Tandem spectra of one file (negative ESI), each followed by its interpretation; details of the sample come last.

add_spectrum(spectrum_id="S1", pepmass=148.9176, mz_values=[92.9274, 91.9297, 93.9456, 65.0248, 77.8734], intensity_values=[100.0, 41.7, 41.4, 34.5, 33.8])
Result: Likely inorganic or metal-containing ion. Estimated probability 0.65. The spectrum may be mixed. RT = 1095 s Collision energy 21.5.

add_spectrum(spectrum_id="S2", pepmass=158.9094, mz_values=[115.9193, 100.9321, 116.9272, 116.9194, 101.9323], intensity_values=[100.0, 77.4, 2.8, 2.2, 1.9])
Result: Likely inorganic or metal-containing ion. Estimated probability 0.80. The spectrum may be mixed. RT = 1096 s Collision energy 21.5.

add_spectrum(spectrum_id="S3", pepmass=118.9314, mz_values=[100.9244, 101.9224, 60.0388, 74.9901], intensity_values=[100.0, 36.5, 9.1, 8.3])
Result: Likely inorganic or metal-containing ion. This scan alone may not settle the call. Estimated probability 0.78. The spectrum may be mixed. RT = 1096 s Collision energy 21.5.

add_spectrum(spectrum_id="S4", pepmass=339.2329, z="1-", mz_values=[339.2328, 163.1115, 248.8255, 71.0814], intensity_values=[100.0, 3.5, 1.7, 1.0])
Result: Tentative composition C23H31O2-. RT = 1096 s Collision energy 21.5.

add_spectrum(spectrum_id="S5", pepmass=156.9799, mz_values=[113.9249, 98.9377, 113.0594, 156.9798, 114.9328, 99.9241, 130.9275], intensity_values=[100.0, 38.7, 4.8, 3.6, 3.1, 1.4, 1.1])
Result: Likely inorganic or metal-containing ion. Estimated probability 0.80. RT = 1096 s Collision energy 21.5.

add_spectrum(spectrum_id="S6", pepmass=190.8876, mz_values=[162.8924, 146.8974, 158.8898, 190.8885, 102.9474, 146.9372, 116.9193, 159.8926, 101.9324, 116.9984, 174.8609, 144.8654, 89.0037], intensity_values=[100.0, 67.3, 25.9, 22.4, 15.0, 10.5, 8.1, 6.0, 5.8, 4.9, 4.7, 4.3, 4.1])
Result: Likely inorganic or metal-containing ion. Estimated probability 0.80. The spectrum may be mixed. RT = 1097 s Collision energy 21.5.

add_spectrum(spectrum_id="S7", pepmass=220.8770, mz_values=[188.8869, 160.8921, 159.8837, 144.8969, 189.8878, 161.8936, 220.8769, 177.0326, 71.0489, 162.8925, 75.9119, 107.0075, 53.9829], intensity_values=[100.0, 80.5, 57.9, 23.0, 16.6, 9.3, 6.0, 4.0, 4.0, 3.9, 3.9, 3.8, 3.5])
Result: Likely inorganic or metal-containing ion. Estimated probability 0.80. RT = 1098 s Collision energy 21.5.

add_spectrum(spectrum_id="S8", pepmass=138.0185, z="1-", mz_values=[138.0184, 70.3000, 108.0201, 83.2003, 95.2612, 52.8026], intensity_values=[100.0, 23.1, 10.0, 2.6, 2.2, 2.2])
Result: Likely inorganic or metal-containing ion. This scan alone may not settle the call. Estimated probability 0.78. RT = 1098 s Collision energy 21.5.

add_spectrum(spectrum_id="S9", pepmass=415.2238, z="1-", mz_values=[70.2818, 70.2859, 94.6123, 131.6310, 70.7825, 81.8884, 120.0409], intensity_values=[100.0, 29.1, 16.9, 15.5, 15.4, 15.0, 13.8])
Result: Tentative composition C23H31N2O5-. This ion alone may not settle the call. Some main peaks are unassigned, so the spectrum may be mixed. RT = 1098 s Collision energy 21.5.

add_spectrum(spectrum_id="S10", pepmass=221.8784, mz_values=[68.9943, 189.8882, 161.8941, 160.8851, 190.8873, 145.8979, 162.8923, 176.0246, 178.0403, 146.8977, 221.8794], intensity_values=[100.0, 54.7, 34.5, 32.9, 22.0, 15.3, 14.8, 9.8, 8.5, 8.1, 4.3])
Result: Likely inorganic or metal-containing ion. Estimated probability 0.80. RT = 1098 s Collision energy 21.5.

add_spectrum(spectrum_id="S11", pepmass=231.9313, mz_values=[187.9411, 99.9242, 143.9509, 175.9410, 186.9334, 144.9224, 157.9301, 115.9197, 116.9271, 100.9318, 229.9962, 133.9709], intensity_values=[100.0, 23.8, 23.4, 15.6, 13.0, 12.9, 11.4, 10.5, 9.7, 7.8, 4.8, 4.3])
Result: Likely inorganic or metal-containing ion. Estimated probability 0.80. RT = 1100 s Collision energy 21.5.

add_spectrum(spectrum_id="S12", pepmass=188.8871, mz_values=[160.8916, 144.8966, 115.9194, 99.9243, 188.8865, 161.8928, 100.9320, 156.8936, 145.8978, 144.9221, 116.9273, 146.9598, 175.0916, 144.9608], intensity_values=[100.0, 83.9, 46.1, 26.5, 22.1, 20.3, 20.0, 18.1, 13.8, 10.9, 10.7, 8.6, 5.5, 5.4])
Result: Likely inorganic or metal-containing ion. Estimated probability 0.80. RT = 1100 s Collision energy 21.5.

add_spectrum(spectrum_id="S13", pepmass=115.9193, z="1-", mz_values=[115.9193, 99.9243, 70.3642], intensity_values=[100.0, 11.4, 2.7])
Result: Likely inorganic or metal-containing ion. This scan alone may not settle the call. Estimated probability 0.78. RT = 1101 s Collision energy 21.5.

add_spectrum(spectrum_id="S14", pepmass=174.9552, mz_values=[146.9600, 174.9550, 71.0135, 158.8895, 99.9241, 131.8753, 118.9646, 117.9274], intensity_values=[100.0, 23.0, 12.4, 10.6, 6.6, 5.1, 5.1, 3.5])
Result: Likely inorganic or metal-containing ion. Estimated probability 0.80. RT = 1101 s Collision energy 21.5.

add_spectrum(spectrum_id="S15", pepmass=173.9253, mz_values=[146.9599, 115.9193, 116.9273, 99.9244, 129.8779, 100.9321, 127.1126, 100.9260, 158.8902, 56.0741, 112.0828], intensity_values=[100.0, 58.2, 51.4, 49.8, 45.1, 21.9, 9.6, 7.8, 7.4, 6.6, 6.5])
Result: Likely inorganic or metal-containing ion. Estimated probability 0.80. RT = 1102 s Collision energy 21.5.

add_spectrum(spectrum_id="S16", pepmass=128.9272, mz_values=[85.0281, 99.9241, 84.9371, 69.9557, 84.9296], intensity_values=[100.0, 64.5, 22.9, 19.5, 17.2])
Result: Likely inorganic or metal-containing ion. Estimated probability 0.65. The spectrum may be mixed. RT = 1102 s Collision energy 21.5.

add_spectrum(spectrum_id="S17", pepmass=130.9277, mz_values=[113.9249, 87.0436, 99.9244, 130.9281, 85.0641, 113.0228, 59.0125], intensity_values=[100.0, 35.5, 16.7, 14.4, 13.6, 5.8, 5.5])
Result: Likely inorganic or metal-containing ion. Estimated probability 0.80. The spectrum may be mixed. RT = 1103 s Collision energy 21.5.

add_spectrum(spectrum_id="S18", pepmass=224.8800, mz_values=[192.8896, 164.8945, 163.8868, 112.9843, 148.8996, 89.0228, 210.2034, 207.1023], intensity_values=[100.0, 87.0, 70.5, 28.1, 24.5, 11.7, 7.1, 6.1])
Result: Likely inorganic or metal-containing ion. Estimated probability 0.80. RT = 1103 s Collision energy 21.5.

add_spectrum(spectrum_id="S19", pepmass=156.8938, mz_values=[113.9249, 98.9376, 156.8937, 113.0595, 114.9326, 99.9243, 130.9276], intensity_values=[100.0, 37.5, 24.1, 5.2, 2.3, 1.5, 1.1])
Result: Likely inorganic or metal-containing ion. Estimated probability 0.80. The spectrum may be mixed. RT = 1104 s Collision energy 21.5.

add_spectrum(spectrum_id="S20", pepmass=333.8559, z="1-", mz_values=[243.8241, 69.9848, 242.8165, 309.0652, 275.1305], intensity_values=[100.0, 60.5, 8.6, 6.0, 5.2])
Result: Likely inorganic or metal-containing ion. Estimated probability 0.80. RT = 1104 s Collision energy 21.5.

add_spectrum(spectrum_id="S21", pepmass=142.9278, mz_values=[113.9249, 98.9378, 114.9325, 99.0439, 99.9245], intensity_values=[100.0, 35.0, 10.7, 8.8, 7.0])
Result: Likely inorganic or metal-containing ion. Estimated probability 0.80. RT = 1104 s Collision energy 21.5.

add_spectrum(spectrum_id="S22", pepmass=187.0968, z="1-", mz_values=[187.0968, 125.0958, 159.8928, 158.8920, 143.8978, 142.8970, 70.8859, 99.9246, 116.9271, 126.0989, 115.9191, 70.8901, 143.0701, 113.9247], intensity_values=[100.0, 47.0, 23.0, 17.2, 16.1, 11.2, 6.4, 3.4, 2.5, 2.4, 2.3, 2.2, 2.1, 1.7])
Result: Likely inorganic or metal-containing ion. This scan alone may not settle the call. Estimated probability 0.78. RT = 1104 s Collision energy 21.5.

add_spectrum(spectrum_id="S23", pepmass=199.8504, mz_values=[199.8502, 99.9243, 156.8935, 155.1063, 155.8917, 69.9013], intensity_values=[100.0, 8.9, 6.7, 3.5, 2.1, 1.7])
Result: Likely inorganic or metal-containing ion. Estimated probability 0.80. RT = 1105 s Collision energy 21.5.

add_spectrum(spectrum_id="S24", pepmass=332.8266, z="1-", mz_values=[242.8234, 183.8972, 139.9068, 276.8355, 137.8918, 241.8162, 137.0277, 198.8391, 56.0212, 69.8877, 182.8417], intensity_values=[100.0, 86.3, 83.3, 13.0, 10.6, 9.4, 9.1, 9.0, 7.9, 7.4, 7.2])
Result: Likely inorganic or metal-containing ion. Estimated probability 0.80. RT = 1105 s Collision energy 21.5.

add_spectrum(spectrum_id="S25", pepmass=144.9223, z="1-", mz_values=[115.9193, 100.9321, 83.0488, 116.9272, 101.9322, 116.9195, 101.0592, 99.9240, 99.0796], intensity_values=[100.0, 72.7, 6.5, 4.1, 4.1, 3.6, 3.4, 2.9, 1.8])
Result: Likely inorganic or metal-containing ion. Estimated probability 0.80. RT = 1106 s Collision energy 21.5.

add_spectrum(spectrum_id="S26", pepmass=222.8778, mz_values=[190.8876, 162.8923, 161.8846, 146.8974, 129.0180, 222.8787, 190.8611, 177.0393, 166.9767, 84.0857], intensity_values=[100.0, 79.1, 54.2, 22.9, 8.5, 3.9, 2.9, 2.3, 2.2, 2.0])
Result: Likely inorganic or metal-containing ion. Estimated probability 0.80. RT = 1106 s Collision energy 21.5.

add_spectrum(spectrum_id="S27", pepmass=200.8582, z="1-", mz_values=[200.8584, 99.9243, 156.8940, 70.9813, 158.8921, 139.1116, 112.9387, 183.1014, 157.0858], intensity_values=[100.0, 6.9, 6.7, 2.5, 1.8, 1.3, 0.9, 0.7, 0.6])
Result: Likely inorganic or metal-containing ion. Estimated probability 0.80. RT = 1106 s Collision energy 21.5.

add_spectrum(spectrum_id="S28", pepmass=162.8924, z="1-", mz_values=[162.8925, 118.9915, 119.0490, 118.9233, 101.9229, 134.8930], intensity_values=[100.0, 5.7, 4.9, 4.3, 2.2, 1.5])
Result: Likely inorganic or metal-containing ion. This scan alone may not settle the call. Estimated probability 0.78. RT = 1106 s Collision energy 21.5.

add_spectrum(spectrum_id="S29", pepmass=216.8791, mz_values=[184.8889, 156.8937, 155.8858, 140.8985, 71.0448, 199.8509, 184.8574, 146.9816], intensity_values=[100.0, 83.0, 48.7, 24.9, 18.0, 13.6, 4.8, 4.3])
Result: Likely inorganic or metal-containing ion. Estimated probability 0.80. RT = 1106 s Collision energy 21.5.

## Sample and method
Sample origin: Solanum lycopersicum
Mass spectrometer: Thermo Q Exactive Plus Orbitrap
Study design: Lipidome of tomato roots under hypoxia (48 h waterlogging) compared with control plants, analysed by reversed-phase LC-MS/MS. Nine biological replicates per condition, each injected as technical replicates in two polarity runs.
Sample metadata: treatment: hypoxia (48 h waterlogging); extract: isopropanol/chloroform/methanol lipid extraction; strain: Moneymaker; method: C30 reversed phase, negative mode; material: roots
Data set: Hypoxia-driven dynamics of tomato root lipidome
